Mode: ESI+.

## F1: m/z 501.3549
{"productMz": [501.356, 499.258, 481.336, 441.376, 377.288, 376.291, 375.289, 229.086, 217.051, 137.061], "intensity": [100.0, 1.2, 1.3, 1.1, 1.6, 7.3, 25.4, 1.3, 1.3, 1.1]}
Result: Tentative composition C29H50NaO5+. This ion alone may not settle the call. RT = 700 s.
Assigned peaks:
  375.289 C24H39O3+ (C5H11NaO2 lost)
  501.356 precursor

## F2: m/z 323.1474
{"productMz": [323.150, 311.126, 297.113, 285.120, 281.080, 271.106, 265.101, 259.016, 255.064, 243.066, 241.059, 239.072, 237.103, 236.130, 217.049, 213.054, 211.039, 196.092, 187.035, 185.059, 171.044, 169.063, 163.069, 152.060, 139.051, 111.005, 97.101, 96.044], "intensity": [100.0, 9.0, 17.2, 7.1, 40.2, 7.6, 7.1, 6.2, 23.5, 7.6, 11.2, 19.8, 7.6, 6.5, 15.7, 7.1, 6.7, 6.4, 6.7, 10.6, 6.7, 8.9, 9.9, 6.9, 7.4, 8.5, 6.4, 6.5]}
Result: Low-mass fragments fit 97.101 C7H13+, 96.044 C5H6NO+. RT = 702 s

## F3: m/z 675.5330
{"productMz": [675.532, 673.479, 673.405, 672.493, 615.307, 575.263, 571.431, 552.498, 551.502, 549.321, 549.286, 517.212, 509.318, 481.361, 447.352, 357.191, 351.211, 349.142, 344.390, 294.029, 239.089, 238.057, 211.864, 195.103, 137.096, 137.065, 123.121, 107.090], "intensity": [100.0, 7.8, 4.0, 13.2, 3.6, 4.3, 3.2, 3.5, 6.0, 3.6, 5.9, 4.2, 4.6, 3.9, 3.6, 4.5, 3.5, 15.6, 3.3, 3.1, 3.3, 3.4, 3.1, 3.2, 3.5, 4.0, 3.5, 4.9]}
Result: Low-mass fragments fit 137.096 C9H13O+. RT = 703 s

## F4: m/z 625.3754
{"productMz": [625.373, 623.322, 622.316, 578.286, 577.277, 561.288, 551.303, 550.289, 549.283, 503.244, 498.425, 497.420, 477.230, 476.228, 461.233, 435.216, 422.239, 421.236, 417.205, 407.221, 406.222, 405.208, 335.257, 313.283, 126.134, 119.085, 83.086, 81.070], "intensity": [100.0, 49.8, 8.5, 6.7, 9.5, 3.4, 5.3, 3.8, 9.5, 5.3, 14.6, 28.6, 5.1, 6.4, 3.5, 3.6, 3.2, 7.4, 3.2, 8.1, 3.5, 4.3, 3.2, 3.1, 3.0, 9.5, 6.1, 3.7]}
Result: Low-mass fragments fit 119.085 C9H11+, 83.086 C6H11+, 81.070 C6H9+. RT = 705 s

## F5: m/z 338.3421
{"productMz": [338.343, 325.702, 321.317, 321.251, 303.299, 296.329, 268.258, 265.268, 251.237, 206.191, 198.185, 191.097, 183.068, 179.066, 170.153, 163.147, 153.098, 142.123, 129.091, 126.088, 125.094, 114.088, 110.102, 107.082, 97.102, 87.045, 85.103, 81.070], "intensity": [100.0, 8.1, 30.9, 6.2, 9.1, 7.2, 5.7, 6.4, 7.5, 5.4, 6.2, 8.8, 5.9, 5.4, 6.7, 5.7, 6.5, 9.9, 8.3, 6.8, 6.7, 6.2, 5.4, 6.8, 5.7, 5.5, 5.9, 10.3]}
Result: Low-mass fragments fit 142.123 C8H16NO+, 81.070 C6H9+. RT = 708 s

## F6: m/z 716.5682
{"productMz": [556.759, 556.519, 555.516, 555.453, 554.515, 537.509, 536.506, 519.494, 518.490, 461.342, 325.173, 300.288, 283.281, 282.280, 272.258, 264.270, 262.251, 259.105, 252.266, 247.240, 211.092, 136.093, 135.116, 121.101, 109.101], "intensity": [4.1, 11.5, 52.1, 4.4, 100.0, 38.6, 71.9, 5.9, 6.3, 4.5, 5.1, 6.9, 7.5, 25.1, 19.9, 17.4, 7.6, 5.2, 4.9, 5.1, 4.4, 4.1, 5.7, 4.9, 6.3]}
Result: Ion formula C40H78NO9+; adduct and structure open. RT = 709 s

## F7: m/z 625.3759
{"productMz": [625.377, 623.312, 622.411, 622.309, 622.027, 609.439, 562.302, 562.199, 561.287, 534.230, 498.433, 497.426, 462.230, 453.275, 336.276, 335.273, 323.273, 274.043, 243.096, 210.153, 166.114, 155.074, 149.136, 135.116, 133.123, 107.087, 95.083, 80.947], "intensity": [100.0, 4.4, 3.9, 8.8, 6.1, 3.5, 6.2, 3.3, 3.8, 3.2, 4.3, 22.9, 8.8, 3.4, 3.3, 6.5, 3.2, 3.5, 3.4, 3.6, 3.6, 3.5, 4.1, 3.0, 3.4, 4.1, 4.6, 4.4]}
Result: Low-mass fragments fit 135.116 C10H15+. RT = 709 s

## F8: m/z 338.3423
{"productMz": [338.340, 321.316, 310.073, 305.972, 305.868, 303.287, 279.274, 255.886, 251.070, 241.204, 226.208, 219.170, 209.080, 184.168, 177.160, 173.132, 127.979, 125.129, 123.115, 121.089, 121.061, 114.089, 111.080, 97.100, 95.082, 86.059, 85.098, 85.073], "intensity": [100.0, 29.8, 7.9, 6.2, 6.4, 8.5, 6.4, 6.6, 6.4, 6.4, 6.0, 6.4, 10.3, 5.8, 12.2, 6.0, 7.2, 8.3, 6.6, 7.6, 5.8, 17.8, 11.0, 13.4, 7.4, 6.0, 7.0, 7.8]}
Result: Ion formula C22H44NO+; adduct and structure open. This scan alone may not settle the call. RT = 709 s

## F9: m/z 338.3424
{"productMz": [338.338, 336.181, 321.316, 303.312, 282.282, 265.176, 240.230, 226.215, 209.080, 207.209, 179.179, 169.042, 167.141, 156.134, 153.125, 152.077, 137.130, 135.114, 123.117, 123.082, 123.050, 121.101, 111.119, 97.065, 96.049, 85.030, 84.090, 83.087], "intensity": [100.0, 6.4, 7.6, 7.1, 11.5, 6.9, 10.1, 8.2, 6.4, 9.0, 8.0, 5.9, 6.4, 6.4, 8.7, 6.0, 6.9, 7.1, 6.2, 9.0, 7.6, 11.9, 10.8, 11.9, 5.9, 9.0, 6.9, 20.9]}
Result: Losses from the precursor: NH3 to 321.316. Low-mass fragments fit 123.117 C9H15+, 121.101 C9H13+, 97.065 C6H9O+. RT = 710 s

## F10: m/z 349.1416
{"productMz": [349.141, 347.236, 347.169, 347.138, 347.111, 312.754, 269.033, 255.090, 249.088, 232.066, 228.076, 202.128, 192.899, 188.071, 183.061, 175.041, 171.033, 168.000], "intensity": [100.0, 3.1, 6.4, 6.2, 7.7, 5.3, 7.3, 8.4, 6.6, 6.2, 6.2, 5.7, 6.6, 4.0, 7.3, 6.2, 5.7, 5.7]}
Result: Ion formula C20H22NaO4+; adduct and structure open. This ion alone may not settle the call. RT = 710 s

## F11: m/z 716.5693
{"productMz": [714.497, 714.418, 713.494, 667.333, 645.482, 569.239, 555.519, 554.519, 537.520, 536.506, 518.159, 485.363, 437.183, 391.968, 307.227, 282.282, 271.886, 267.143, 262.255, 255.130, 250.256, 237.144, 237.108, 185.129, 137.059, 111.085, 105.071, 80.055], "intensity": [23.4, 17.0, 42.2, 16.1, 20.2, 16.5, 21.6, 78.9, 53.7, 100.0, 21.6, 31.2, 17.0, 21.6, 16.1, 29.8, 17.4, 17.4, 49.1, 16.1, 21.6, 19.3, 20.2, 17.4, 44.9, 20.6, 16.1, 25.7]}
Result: Tentative composition C40H78NO9+. This scan alone may not settle the call. RT = 710 s

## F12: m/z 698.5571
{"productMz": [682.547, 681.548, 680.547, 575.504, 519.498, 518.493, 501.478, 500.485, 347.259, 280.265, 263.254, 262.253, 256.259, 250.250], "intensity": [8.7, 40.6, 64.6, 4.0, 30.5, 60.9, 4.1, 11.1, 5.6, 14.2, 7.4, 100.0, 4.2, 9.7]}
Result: C40H76NO8+; most likely C40H75NO8 as [M+H]+. No structure assigned. This scan alone may not settle the call. RT = 711 s.
Assigned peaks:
  262.253 C18H32N+
  518.493 C34H64NO2+ (C6H12O6 lost)
  575.504 C37H67O4+ (C3H9NO4 lost)

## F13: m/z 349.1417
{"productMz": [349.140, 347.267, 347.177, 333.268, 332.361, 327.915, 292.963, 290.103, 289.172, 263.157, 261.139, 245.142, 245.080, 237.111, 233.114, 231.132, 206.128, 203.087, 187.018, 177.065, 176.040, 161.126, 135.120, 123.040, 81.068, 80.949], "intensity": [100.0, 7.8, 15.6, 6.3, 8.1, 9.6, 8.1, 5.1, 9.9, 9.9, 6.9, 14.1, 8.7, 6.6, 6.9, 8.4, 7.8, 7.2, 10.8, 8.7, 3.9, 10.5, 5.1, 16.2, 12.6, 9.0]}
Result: Ion formula C20H22NaO4+; adduct and structure open. This ion alone may not settle the call. RT = 711 s

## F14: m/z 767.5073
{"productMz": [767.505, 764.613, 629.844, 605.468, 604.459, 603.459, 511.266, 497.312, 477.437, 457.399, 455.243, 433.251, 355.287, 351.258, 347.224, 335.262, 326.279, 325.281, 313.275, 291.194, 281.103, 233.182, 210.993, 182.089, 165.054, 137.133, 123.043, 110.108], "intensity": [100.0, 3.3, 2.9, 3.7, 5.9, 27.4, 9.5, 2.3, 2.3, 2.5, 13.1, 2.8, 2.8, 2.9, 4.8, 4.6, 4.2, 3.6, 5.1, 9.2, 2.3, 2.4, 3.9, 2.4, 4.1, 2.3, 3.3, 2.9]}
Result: No annotation. RT = 712 s

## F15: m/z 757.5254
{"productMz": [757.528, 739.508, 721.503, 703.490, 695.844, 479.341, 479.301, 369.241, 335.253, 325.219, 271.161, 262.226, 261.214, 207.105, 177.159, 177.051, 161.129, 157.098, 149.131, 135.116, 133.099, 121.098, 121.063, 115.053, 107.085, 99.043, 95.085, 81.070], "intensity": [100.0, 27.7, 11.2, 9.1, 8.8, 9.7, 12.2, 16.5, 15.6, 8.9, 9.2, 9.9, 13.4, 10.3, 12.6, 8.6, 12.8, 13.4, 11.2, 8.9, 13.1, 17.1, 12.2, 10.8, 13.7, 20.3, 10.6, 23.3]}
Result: Losses from the precursor: 2 H2O to 721.503, 3 H2O to 703.490. Low-mass fragments fit 135.116 C10H15+, 107.085 C8H11+, 95.085 C7H11+, 81.070 C6H9+. RT = 713 s

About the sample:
Species: Citrus sinensis
Mass spectrometer: maXis 4G
Preparation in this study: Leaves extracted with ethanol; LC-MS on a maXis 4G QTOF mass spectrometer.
Material: leaf
Extract: ethanol
Method: maXis 4G LC-MS
Study: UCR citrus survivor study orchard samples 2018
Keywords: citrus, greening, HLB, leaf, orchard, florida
